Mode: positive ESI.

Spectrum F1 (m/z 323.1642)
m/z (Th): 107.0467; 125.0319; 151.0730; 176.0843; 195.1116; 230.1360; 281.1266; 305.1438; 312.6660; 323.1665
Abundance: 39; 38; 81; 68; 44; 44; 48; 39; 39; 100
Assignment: The ion is C21H23O3+. This scan alone may not settle the call. Much of the strong signal is not assigned to this ion. Elutes at 5.5 min.

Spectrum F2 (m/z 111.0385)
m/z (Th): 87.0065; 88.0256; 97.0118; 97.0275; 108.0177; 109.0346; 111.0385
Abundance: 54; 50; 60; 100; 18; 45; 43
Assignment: No confident formula. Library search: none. Elutes at 6.1 min.

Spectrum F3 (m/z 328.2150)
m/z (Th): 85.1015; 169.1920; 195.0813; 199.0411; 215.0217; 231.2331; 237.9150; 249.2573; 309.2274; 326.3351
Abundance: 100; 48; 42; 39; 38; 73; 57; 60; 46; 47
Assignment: Small ions: 85.1015 C6H13+. No confident formula. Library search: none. Elutes at 6.0 min.

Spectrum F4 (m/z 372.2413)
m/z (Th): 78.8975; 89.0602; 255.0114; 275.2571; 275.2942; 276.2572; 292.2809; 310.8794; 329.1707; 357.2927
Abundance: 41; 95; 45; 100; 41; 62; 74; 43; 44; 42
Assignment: The ion is C16H38NO6S+. This scan alone may not settle the call. Much of the strong signal is not assigned to this ion. Elutes at 6.2 min.

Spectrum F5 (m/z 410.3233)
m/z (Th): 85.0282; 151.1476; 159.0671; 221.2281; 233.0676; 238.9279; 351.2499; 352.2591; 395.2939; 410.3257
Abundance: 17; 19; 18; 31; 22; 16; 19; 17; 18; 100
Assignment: Mass differences fit C3H9N to 351.2499. Best ion formula, uncertain: C24H44NO4+. This scan alone may not settle the call. Elutes at 6.0 min.

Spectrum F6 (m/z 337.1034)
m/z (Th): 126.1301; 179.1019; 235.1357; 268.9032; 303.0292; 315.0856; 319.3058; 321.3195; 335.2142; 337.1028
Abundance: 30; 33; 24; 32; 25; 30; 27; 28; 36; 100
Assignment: The ion is C18H18NaO5+. Another ion of the same compound would help confirm this. Much of the strong signal is not assigned to this ion. Elutes at 5.5 min.

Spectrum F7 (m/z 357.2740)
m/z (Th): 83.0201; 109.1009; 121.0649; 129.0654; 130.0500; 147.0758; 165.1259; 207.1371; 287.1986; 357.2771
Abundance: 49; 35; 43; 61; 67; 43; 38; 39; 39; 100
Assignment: Assigned ions: 147.0758 C5H11N2O3+, 130.0500 C5H8NO3+, 129.0654 C5H9N2O2+. [M+H]+ of C19H36N2O4; a weak lead is Gln-C14:0, CCCCCCCCCCCCCC(=O)NC(CCC(N)=O)C(=O)O or something close to it. Elutes at 5.4 min.

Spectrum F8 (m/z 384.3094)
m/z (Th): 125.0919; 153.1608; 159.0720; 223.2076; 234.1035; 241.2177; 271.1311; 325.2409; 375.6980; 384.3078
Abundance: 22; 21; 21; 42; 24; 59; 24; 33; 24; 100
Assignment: Best ion formula, uncertain: C22H42NO4+. This scan alone may not settle the call. Much of the strong signal is not assigned to this ion. Elutes at 5.7 min.

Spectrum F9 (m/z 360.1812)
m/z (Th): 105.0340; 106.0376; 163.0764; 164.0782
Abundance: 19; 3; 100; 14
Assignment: Peaks explained: 163.0764 C10H11O2+, 105.0340 C7H5O+. [M+NH4]+ of C20H22O5; best candidate, uncertain: Di(propylene glycol) dibenzoate, CC(COCC(C)OC(=O)c1ccccc1)OC(=O)c1ccccc1. Likely class: Benzene and substituted derivatives. Elutes at 6.3 min.
Structure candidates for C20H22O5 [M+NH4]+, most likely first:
  Di(propylene glycol) dibenzoate, CC(COCC(C)OC(=O)c1ccccc1)OC(=O)c1ccccc1, p=63%
  2-(2-benzoyloxypropoxy)propyl benzoate, CC(COC(=O)c1ccccc1)OCC(C)OC(=O)c1ccccc1, p=14%
  2-(1-benzoyloxypropan-2-yloxy)propyl benzoate, CC(COC(=O)c1ccccc1)OC(C)COC(=O)c1ccccc1, p=6%
  3-(3-benzoyloxypropoxy)propyl benzoate, O=C(OCCCOCCCOC(=O)c1ccccc1)c1ccccc1, p=4%
  something else, p=13%

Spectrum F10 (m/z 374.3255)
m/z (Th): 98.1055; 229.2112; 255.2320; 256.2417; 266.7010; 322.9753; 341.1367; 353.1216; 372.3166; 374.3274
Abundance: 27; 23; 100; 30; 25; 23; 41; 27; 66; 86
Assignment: Best ion formula, uncertain: C21H44NO4+. This scan alone may not settle the call. Much of the strong signal is not assigned to this ion. Elutes at 5.7 min.

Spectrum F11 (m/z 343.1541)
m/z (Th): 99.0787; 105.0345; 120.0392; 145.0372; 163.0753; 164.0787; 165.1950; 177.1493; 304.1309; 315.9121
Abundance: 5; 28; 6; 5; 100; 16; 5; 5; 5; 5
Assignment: [M+H]+ of C20H22O5; best candidate, uncertain: Di(propylene glycol) dibenzoate, CC(COCC(C)OC(=O)c1ccccc1)OC(=O)c1ccccc1. This scan alone may not settle the call. Elutes at 6.1 min.
Structure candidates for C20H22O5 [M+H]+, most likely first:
  Di(propylene glycol) dibenzoate, CC(COCC(C)OC(=O)c1ccccc1)OC(=O)c1ccccc1, p=56%
  2-(2-benzoyloxypropoxy)propyl benzoate, CC(COC(=O)c1ccccc1)OCC(C)OC(=O)c1ccccc1, p=7%
  3-(3-benzoyloxypropoxy)propyl benzoate, O=C(OCCCOCCCOC(=O)c1ccccc1)c1ccccc1, p=5%
  something else, p=32%

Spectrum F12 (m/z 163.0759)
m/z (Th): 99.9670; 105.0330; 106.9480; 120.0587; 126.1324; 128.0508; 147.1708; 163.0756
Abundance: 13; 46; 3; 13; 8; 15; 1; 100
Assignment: C10H11O2+; most likely C10H10O2 as [M+H]+. No structure assigned. Elutes at 6.3 min.

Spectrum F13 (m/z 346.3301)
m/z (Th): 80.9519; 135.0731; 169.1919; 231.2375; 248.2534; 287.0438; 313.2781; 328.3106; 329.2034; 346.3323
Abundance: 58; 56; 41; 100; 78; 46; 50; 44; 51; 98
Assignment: The ion is C20H44NO3+. This scan alone may not settle the call. Much of the strong signal is not assigned to this ion. Elutes at 6.0 min.

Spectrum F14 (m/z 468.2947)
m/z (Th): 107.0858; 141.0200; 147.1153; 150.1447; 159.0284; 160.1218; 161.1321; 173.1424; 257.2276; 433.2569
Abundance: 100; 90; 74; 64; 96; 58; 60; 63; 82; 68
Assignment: Mass differences fit H2O + NH3 to 433.2569. Best ion formula, uncertain: C25H42NO7+. This scan alone may not settle the call. Much of the strong signal is not assigned to this ion. Elutes at 5.7 min.

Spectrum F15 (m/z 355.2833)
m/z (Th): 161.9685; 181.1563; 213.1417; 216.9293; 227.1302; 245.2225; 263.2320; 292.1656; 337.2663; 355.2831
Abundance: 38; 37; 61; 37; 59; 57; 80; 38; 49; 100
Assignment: Best ion formula, uncertain: C21H39O4+. Much of the strong signal is not assigned to this ion. Elutes at 5.9 min.

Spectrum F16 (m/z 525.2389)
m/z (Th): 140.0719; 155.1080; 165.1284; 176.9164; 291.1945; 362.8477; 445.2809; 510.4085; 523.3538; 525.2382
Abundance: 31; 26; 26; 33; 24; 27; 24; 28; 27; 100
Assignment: Mass differences fit SO3 to 445.2809. Small ions: 165.1284 C11H17O+, 140.0719 C7H10NO2+. No confident formula. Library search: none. Elutes at 6.4 min.

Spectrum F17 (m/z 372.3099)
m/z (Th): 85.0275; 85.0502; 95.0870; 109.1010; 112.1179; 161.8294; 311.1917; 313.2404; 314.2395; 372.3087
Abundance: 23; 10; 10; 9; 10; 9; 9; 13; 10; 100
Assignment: Best ion formula, uncertain: C21H42NO4+. This scan alone may not settle the call. Elutes at 5.7 min.

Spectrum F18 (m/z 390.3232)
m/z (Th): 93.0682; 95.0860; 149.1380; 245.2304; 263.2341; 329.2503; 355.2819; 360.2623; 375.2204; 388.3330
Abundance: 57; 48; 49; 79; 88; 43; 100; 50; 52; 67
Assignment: Best ion formula, uncertain: C21H44NO5+. Another ion of the same compound would help confirm this. Much of the strong signal is not assigned to this ion. Elutes at 5.9 min.

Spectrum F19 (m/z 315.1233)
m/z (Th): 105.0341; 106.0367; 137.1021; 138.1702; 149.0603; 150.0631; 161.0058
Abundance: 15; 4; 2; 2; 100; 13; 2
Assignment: Likely Diethylene glycol dibenzoate, O=C(OCCOCCOC(=O)c1ccccc1)c1ccccc1 (C18H18O5, [M+H]+). This scan alone may not settle the call. Elutes at 5.6 min.
Structure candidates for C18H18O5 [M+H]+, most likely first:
  Diethylene glycol dibenzoate, O=C(OCCOCCOC(=O)c1ccccc1)c1ccccc1, p=87%
  something else, p=13%

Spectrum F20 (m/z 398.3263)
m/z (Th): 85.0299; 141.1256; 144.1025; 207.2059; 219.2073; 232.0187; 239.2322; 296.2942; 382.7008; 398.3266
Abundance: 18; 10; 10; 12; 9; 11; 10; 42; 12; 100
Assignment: Assigned ions: 296.2942 C19H38NO+, 144.1025 C7H14NO2+. Best ion formula, uncertain: C23H44NO4+. Elutes at 6.0 min.

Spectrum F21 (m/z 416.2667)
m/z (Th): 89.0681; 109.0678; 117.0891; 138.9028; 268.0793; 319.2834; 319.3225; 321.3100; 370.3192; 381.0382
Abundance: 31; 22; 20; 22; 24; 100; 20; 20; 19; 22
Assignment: The ion is C18H42NO7S+. This scan alone may not settle the call. Much of the strong signal is not assigned to this ion. Elutes at 6.3 min.

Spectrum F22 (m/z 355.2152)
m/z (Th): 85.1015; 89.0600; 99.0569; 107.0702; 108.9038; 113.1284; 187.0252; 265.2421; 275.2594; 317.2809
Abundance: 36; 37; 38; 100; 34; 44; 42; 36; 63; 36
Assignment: Mass differences fit SO3 to 275.2594. Fragments: 275.2594 C16H35O3+, 107.0702 C4H11O3+. Best ion formula, uncertain: C16H35O6S+. Much of the strong signal is not assigned to this ion. Elutes at 6.2 min.

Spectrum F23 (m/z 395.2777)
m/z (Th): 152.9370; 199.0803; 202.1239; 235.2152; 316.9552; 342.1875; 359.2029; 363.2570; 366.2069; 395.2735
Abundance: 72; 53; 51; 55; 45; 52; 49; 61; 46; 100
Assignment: Best ion formula, uncertain: C21H40NaO5+. Another ion of the same compound would help confirm this. Much of the strong signal is not assigned to this ion. Elutes at 5.8 min.

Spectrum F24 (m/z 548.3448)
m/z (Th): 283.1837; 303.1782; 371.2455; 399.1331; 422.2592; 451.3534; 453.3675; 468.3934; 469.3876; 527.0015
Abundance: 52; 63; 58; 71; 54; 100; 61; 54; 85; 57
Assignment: Best ion formula, uncertain: C24H54NO10S+. This scan alone may not settle the call. Much of the strong signal is not assigned to this ion. Elutes at 6.5 min.

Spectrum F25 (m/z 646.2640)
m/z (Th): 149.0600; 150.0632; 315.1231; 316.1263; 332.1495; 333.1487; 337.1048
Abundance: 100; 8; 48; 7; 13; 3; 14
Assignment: Likely Diethylene glycol dibenzoate, O=C(OCCOCCOC(=O)c1ccccc1)c1ccccc1 (C18H18O5, [2M+NH4]+). Another ion of the same compound would help confirm this. Elutes at 5.6 min.

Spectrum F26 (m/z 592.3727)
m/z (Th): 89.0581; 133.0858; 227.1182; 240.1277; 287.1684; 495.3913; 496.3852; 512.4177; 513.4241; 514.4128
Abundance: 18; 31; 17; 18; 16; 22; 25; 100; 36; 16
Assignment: Mass differences fit SO3 to 512.4177. Best ion formula, uncertain: C26H58NO11S+. This scan alone may not settle the call. Elutes at 6.5 min.

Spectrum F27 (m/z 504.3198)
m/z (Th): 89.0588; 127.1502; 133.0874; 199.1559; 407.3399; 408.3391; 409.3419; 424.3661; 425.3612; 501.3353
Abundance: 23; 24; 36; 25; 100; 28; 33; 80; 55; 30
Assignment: Best ion formula, uncertain: C22H50NO9S+. This scan alone may not settle the call. Elutes at 6.4 min.

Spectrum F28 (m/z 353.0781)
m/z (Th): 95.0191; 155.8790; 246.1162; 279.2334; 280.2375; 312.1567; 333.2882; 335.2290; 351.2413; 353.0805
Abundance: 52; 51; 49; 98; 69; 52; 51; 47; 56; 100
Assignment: Best ion formula, uncertain: C18H18KO5+. Another ion of the same compound would help confirm this. Much of the strong signal is not assigned to this ion. Elutes at 5.6 min.

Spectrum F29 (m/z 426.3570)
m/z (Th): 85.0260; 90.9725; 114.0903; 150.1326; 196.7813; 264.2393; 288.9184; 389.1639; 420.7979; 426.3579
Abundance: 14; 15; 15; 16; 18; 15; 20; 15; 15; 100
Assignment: Best ion formula, uncertain: C25H48NO4+. This scan alone may not settle the call. Much of the strong signal is not assigned to this ion. Elutes at 6.5 min.

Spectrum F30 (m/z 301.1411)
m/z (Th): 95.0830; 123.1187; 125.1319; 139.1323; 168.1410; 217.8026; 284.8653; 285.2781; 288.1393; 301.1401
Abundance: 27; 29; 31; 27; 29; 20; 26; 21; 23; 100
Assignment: Best ion formula, uncertain: C16H22NaO4+. This scan alone may not settle the call. Much of the strong signal is not assigned to this ion. Elutes at 6.5 min.

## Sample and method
Organism: Homo sapiens
Mass spectrometer: maXis
Run details: method: C18 positive ESI, maXis Q-TOF; material: skin swab, Armpit; time: week 8; treatment: personal products resumed; clinical group: healthy
Title: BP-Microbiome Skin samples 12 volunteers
